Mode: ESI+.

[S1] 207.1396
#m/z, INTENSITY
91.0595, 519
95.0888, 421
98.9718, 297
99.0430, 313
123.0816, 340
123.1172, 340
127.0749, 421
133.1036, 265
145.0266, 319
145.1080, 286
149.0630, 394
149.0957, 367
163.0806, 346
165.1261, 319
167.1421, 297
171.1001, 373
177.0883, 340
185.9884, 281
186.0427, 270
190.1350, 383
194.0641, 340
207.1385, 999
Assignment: Ion formula probably C13H19O2+. A better scan would help confirm this. Some main peaks are unassigned, so the spectrum may be mixed. It comes off at 163 s.

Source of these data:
Organism: Homo sapiens
Instrument: maXis
Preparation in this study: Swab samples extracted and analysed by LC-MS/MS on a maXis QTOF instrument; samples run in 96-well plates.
Sample: material: skin of right hand
Project: Amazon skin and environmental samples
Repository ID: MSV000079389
